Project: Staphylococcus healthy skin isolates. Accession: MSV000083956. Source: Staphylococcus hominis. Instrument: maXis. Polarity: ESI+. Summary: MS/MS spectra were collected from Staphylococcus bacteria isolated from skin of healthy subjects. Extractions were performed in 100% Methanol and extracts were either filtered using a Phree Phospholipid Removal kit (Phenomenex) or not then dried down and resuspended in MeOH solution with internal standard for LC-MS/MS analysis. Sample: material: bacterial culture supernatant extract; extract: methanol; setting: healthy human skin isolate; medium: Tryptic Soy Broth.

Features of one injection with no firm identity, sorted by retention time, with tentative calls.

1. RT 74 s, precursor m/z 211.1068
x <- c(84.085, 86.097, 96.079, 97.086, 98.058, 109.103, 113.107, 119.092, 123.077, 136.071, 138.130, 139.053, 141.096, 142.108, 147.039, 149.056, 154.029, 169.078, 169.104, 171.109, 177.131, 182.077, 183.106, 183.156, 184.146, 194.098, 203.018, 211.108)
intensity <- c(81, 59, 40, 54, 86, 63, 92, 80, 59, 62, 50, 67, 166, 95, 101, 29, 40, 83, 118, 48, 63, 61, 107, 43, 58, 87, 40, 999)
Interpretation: Tentative composition C10H15N2O3+. This scan alone may not settle the call.

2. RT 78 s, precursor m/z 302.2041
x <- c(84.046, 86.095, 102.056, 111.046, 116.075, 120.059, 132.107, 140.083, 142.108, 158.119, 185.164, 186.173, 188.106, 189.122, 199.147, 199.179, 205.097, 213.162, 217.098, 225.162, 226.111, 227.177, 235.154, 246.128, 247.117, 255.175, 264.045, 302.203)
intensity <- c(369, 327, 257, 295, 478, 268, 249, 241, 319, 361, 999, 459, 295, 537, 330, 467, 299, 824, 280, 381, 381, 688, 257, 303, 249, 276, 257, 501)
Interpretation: Low-mass fragments fit 102.056 C4H8NO2+, 86.095 C5H12N+. Often a marker: 86.095 (leucine or isoleucine immonium); isomers are possible. No formula scored well. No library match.

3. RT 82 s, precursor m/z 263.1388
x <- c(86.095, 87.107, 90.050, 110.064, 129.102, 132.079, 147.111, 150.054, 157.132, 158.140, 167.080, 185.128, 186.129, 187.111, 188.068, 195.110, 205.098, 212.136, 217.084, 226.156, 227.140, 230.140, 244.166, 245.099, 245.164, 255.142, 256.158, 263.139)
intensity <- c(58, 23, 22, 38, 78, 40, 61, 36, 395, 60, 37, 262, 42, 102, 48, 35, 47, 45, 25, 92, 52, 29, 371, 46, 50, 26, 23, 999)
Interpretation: Low-mass fragments fit 147.111 C6H15N2O2+, 86.095 C5H12N+. No formula scored well. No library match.

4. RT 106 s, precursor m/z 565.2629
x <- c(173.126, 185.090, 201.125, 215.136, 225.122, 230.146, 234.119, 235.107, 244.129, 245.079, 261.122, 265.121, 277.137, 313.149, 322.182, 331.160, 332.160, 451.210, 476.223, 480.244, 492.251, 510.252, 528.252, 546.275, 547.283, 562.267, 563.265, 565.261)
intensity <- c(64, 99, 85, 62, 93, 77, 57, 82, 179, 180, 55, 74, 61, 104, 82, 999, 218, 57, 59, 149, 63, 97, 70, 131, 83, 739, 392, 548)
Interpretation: Ion C25H37N6O9+, likely [M+H]+ of C25H36N6O9; structure open. Likely class: Polypeptides. This scan alone may not settle the call. Estimated probability 0.87.
Annotated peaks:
565.261 C25H37N6O9+ precursor
510.252 C23H36N5O8+
480.244 C22H34N5O7+
277.137 C11H21N2O6+
261.122 C14H17N2O3+
244.129 C10H18N3O4+
235.107 C12H15N2O3+
234.119 C7H16N5O4+
201.125 C9H17N2O3+

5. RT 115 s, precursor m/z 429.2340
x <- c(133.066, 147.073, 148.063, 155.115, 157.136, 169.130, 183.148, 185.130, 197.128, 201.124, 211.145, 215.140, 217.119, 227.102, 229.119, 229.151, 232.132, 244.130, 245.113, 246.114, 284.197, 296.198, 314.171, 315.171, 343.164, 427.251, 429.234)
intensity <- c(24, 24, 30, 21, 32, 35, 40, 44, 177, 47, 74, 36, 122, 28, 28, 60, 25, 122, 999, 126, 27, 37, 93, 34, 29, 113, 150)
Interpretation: Formula candidates: C24H33N2O5+, score 0.15. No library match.

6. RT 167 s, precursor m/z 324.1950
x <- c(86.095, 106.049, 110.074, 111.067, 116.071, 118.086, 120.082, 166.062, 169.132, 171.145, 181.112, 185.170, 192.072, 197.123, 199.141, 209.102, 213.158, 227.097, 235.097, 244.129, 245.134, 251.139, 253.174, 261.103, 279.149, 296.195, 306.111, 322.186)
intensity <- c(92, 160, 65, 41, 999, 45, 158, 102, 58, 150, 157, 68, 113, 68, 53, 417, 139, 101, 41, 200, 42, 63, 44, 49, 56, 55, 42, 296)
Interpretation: Low-mass fragments fit 116.071 C5H10NO2+, 106.049 C3H8NO3+, 86.095 C5H12N+. No formula scored well. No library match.

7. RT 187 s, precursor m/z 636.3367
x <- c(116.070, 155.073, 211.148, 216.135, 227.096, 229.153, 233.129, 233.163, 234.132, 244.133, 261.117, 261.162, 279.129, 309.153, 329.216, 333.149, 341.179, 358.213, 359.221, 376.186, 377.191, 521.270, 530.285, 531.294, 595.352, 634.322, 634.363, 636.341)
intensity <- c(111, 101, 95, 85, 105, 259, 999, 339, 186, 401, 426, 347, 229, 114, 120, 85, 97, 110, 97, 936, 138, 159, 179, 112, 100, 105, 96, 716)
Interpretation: Ion C34H46N5O7+, likely [M+H]+ of C34H45N5O7; structure open. This scan alone may not settle the call. Estimated probability 0.90.
Candidates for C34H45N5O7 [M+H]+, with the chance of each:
0.05 CC(C)CC(NC(=O)C(N)Cc1ccccc1)C(=O)N1CCCC1C(=O)NC(Cc1ccc(O)cc1)C(=O)N1CCCC1C(=O)O (in silico)
0.05 CCC(C)C(NC(=O)C(N)Cc1ccccc1)C(=O)N1CCCC1C(=O)NC(Cc1ccc(O)cc1)C(=O)N1CCCC1C(=O)O (in silico)
0.90 something else
Annotated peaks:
636.341 C34H46N5O7+ precursor
531.294 C31H39N4O4+
333.149 C22H21O3+
329.216 C15H29N4O4+
309.153 C14H21N4O4+
279.129 C9H19N4O6+
261.117 C9H17N4O5+
244.133 C15H18NO2+
233.129 C13H17N2O2+
229.153 C11H21N2O3+
227.096 C5H15N4O6+
216.135 C9H18N3O3+
211.148 C16H19+
116.070 C5H10NO2+

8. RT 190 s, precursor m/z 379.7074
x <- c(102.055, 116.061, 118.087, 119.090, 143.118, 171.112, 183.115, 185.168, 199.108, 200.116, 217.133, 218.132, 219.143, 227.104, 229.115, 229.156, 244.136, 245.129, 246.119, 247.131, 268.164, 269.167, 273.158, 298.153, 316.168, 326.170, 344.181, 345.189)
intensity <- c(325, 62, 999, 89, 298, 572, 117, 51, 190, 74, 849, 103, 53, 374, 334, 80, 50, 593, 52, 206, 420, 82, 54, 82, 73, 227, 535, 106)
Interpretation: Low-mass fragments fit 118.087 C5H12NO2+, 102.055 C4H8NO2+. No formula scored well. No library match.

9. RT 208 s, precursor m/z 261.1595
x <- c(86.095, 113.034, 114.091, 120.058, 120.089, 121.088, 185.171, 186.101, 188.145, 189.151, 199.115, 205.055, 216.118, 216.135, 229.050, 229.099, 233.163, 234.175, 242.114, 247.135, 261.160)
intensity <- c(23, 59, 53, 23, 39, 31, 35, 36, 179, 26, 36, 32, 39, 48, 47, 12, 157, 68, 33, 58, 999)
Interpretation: Tentative composition C15H21N2O2+. This scan alone may not settle the call. Estimated probability 0.77.
Annotated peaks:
261.160 C15H21N2O2+ precursor
233.163 C14H21N2O+
188.145 C13H18N+
114.091 C6H12NO+
113.034 C4H5N2O2+
86.095 C5H12N+

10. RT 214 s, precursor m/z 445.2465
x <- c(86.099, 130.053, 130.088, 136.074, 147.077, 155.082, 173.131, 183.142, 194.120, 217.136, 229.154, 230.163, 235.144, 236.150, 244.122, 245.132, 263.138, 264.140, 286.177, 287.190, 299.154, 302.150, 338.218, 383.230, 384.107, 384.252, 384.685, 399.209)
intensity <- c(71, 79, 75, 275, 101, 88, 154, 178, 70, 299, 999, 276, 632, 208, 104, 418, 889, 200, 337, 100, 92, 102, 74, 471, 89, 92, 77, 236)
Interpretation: Losses from the precursor: C2H6O to 399.209. Formula candidates: C28H33N2O3+, score 0.46. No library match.

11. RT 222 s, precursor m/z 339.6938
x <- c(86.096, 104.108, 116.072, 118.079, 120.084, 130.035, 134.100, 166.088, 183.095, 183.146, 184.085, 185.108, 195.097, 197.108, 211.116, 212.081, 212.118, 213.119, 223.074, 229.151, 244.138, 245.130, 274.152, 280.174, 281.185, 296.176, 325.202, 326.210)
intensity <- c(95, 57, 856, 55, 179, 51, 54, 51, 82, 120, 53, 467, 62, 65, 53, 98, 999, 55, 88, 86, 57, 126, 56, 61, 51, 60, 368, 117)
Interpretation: Low-mass fragments fit 116.072 C5H10NO2+, 104.108 C5H14NO+, 86.096 C5H12N+. No formula scored well. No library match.

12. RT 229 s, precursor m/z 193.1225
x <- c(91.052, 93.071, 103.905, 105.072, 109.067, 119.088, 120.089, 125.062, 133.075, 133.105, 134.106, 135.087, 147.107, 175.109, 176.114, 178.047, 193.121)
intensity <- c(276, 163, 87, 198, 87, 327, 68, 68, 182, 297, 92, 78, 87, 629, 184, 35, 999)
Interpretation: Tentative composition C12H17O2+. This scan alone may not settle the call.

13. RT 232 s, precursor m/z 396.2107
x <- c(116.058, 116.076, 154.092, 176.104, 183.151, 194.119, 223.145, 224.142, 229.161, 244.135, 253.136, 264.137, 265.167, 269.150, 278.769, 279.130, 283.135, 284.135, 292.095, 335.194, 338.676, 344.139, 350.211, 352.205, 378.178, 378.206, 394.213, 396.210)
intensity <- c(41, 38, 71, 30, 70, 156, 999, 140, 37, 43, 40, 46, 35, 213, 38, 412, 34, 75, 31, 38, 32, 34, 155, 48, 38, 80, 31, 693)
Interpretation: Tentative composition C19H30N3O6+. Estimated probability 0.61.
Annotated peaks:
396.210 C19H30N3O6+ precursor
378.206 C19H28N3O5+
244.135 C15H18NO2+
224.142 C16H18N+
223.145 C12H19N2O2+
194.119 C11H16NO2+

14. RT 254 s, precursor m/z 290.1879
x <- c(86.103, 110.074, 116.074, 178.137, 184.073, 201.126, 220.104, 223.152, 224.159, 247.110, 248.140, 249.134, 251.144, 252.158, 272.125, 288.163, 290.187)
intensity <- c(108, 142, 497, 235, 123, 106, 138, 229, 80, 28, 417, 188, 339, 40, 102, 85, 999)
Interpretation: Losses from the precursor: C3H6 to 248.140. Formula candidates: C14H29NO3P+, score 0.24. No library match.

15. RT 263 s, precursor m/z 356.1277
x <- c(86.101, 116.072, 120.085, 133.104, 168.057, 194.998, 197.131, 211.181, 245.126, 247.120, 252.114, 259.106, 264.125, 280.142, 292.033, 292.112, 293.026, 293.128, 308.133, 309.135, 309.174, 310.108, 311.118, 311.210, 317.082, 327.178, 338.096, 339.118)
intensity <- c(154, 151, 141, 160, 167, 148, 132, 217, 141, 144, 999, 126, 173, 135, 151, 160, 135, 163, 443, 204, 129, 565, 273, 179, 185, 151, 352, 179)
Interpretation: Losses from the precursor: CH2O2 + H2O to 292.112. Low-mass fragments fit 116.072 C5H10NO2+. No formula scored well. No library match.

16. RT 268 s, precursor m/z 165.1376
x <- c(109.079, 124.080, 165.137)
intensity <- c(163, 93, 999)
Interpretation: Tentative composition C10H17N2+. This scan alone may not settle the call.

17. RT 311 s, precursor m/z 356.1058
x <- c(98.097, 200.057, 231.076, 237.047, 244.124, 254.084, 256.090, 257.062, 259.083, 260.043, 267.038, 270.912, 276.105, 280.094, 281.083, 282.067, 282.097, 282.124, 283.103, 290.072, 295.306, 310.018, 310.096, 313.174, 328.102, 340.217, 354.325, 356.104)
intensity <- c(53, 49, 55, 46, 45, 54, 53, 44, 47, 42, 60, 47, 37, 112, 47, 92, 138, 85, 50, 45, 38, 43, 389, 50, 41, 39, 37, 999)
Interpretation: Tentative composition C21H14N3O3+. This scan alone may not settle the call.

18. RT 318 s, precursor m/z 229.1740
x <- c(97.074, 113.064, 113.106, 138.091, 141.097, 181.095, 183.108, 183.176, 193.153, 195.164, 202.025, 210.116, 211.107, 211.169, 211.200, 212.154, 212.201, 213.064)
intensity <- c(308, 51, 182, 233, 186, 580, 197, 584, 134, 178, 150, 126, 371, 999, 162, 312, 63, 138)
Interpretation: Losses from the precursor: 2 H2O to 193.153. Low-mass fragments fit 113.106 C6H13N2+. No formula scored well. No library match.

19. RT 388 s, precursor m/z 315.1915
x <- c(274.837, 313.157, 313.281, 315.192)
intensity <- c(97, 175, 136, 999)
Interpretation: Tentative composition C18H28NaO3+. This ion alone may not settle the call.
